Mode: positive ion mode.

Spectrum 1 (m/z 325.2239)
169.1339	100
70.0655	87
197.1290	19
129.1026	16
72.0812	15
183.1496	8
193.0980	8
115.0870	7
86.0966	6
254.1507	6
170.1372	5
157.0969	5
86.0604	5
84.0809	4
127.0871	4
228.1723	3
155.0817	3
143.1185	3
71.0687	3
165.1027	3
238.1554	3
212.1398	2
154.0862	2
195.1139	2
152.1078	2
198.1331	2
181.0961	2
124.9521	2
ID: Likely formula C16H28N4O3 ([M+H]+, ion C16H29N4O3+). Estimated probability 0.90. RT = 131 s.
Annotated peaks: 70.0655: C4H8N+; 72.0812: C4H10N+; 84.0809: C5H10N+; 86.0604: C4H8NO+; 86.0966: C5H12N+; 115.0870: C5H11N2O+; 129.1026: C6H13N2O+ (C10H16N2O2 lost); 157.0969: C7H13N2O2+ (C9H16N2O lost); 169.1339: C9H17N2O+ (C7H12N2O2 lost); 183.1496: C10H19N2O+ (C6H10N2O2 lost); 193.0980: C10H13N2O2+ (C6H16N2O lost); 197.1290: C10H17N2O2+ (C6H12N2O lost); 254.1507: C12H20N3O3+ (C4H9N lost)

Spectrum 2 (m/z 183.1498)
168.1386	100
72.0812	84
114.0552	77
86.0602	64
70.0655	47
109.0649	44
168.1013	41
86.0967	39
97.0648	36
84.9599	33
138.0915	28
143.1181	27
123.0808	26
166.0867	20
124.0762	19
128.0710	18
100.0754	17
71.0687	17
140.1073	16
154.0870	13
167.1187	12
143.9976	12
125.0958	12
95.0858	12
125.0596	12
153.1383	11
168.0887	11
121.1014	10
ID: Tentative composition C10H19N2O+. A better scan would help confirm this. Estimated probability 0.82. RT = 133 s.
Annotated peaks: 70.0655: C4H8N+ (C6H11NO lost); 72.0812: C4H10N+ (C6H9NO lost); 86.0602: C4H8NO+ (C6H11N lost); 86.0967: C5H12N+ (C5H7NO lost); 95.0858: C7H11+ (C3H8N2O lost); 97.0648: C6H9O+ (C4H10N2 lost); 100.0754: C5H10NO+ (C5H9N lost); 109.0649: C7H9O+ (C3H10N2 lost); 121.1014: C9H13+ (CH6N2O lost); 123.0808: C8H11O+ (C2H8N2 lost); 124.0762: C7H10NO+ (C3H9N lost); 125.0958: C8H13O+ (C2H6N2 lost); 138.0915: C8H12NO+ (C2H7N lost); 140.1073: C8H14NO+ (C2H5N lost); 143.1181: C7H15N2O+ (C3H4 lost); 153.1383: C9H17N2+ (CH2O lost); 167.1187: C9H15N2O+ (CH4 lost)

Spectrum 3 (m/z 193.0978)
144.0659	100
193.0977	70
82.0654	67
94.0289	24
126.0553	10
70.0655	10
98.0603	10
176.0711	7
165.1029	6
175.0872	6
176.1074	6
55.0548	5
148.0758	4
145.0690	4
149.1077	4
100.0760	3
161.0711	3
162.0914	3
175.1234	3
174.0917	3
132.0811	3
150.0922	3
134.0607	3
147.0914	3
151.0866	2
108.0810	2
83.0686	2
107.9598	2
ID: Tentative composition C10H13N2O2+. Estimated probability 0.59. RT = 133 s.
Annotated peaks: 55.0548: C4H7+ (C6H6N2O2 lost); 70.0655: C4H8N+ (C6H5NO2 lost); 82.0654: C5H8N+ (C5H5NO2 lost); 94.0289: C5H4NO+ (C5H9NO lost); 98.0603: C5H8NO+ (C5H5NO lost); 126.0553: C6H8NO2+ (C4H5N lost); 165.1029: C9H13N2O+ (CO lost); 175.0872: C10H11N2O+ (H2O lost); 176.0711: C10H10NO2+ (NH3 lost); 193.0977: C10H13N2O2+ (precursor)

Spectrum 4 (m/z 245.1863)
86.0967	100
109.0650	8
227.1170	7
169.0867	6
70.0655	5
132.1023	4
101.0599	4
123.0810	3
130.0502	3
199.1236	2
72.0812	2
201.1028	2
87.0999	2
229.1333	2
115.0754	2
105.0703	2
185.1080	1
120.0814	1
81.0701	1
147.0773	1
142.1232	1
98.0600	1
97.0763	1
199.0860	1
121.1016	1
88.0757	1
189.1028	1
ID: [M+H]+ of C12H24N2O3; a weak lead is Leucylleucine, CC(C)CC(N)C(=O)NC(CC(C)C)C(=O)O or something close to it. Likely class: Carboxylic acids and derivatives. Estimated probability 0.66. RT = 135 s.
Annotated peaks: 70.0655: C4H8N+ (C8H17NO3 lost); 86.0967: C5H12N+ (C7H13NO3 lost); 109.0650: C7H9O+ (C5H16N2O2 lost); 132.1023: C6H14NO2+ (C6H11NO lost)

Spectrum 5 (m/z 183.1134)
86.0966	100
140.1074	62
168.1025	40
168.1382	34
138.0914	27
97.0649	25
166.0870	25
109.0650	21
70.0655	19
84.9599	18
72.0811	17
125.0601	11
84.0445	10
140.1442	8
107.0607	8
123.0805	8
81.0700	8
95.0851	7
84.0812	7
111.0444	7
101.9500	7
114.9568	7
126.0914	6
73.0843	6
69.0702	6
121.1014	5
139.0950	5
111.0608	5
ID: Tentative composition C9H15N2O2+. Estimated probability 0.51. RT = 135 s.
Annotated peaks: 69.0702: C5H9+ (C4H6N2O2 lost); 70.0655: C4H8N+ (C5H7NO2 lost); 72.0811: C4H10N+ (C5H5NO2 lost); 81.0700: C6H9+ (C3H6N2O2 lost); 84.0445: C4H6NO+ (C5H9NO lost); 84.0812: C5H10N+ (C4H5NO2 lost); 86.0966: C5H12N+ (C4H3NO2 lost); 95.0851: C7H11+ (C2H4N2O2 lost); 97.0649: C6H9O+ (C3H6N2O lost); 107.0607: C6H7N2+ (C3H8O2 lost); 109.0650: C7H9O+ (C2H6N2O lost); 111.0444: C6H7O2+ (C3H8N2 lost); 123.0805: C8H11O+ (CH4N2O lost); 125.0601: C7H9O2+ (C2H6N2 lost); 126.0914: C7H12NO+ (C2H3NO lost); 138.0914: C8H12NO+ (CH3NO lost); 140.1074: C8H14NO+ (HNCO lost); 166.0870: C9H12NO2+ (NH3 lost)

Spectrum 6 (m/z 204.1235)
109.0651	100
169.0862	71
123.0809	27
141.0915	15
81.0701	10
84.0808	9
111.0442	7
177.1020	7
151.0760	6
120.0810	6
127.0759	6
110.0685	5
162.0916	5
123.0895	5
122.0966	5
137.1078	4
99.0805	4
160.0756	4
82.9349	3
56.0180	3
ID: Precursor loses H2O + NH3 to 169.0862. Tentative formulas, best first: C9H18NO4+, score 0.73. Under C9H18NO4+: peaks explained: 169.0862 C9H13O3+, 151.0760 C9H11O2+, 141.0915 C8H13O2+, 127.0759 C7H11O2+, 123.0809 C8H11O+, 122.0966 C8H12N+, 120.0810 C8H10N+, 111.0442 C6H7O2+, 109.0651 C7H9O+, 84.0808 C5H10N+, 81.0701 C6H9+. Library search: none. RT = 136 s

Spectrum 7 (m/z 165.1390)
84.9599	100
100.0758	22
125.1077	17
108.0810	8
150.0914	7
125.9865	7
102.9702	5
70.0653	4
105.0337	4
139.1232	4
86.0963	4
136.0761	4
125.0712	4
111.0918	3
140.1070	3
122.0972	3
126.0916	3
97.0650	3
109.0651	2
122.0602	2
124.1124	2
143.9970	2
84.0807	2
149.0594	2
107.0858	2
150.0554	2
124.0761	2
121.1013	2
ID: Tentative composition C10H17N2+. A better scan would help confirm this. Some main peaks are unassigned, so the spectrum may be mixed. RT = 136 s

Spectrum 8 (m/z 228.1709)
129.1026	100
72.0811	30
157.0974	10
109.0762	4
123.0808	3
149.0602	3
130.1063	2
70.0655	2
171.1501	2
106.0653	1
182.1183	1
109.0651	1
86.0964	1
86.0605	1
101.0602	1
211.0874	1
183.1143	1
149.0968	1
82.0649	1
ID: Tentative composition C11H22N3O2+. Likely class: Carboxylic acids and derivatives. Estimated probability 0.76. RT = 141 s.
Annotated peaks: 72.0811: C4H10N+ (C7H12N2O2 lost); 129.1026: C6H13N2O+ (C5H9NO lost); 157.0974: C7H13N2O2+ (C4H9N lost)

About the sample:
Source: Homo sapiens
Instrument: Q Exactive
Treatment: hydrogen peroxide bleaching
Material: tooth crown (enamel and dentin)
Method: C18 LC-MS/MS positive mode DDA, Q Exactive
Data set: phase 3 300 human teeth samples
Accession: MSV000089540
